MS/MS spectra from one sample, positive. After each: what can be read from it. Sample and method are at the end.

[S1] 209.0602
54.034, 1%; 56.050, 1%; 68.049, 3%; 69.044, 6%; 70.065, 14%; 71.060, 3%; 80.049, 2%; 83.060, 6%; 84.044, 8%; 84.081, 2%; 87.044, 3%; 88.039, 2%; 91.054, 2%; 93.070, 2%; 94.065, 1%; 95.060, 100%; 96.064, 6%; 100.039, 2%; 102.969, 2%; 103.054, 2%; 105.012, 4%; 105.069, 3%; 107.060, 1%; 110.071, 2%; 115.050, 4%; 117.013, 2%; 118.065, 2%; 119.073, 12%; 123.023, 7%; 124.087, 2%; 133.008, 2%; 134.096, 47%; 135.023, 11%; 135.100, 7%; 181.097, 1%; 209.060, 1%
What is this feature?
Low-mass fragments fit 134.096 C9H12N+, 95.060 C5H7N2+, 84.044 C4H6NO+, 83.060 C4H7N2+, 70.065 C4H8N+, 69.044 C3H5N2+. No confident formula. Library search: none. RT 1.1 min.

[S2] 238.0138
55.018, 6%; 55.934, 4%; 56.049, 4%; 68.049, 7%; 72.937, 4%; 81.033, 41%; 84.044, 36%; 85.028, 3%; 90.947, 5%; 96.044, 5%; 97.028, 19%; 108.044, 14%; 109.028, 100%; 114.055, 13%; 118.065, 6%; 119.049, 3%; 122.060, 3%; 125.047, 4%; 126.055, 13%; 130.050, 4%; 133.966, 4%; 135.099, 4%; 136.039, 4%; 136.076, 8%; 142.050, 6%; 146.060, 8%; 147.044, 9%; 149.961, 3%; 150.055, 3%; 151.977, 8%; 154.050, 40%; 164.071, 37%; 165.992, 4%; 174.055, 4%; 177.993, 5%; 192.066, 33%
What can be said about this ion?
Reads as inorganic or metal-containing ion. A better scan would help confirm this. Estimated probability 0.78. RT 1.1 min.

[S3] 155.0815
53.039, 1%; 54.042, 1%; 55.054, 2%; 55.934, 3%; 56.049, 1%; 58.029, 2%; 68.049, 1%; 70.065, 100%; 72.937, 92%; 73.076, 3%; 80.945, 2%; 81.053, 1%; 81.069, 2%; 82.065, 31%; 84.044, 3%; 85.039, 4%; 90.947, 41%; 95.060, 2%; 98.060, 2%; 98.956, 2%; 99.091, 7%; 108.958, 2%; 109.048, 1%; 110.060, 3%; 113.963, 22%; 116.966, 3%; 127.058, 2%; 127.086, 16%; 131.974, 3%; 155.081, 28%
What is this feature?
Likely Cyclo-prolylglycine, O=C1NCC(=O)N2CCCC12 or a close isomer (C7H10N2O2, [M+H]+). RT 1.1 min.

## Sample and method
Species: Amycolatopsis japonicum
Mass spectrometer: Orbitrap ID-X
Preparation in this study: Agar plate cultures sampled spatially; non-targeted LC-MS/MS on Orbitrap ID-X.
Study design: Spatial metabolomics of Amycolatopsis japonicum on agar plates interacting with different soil bacterial strains. The design compares a strain with a deletion of the EDDS biosynthesis gene with a strain of Sp44 as interaction partners, sampled at several positions on the plate.
Setting: agar plate
Title: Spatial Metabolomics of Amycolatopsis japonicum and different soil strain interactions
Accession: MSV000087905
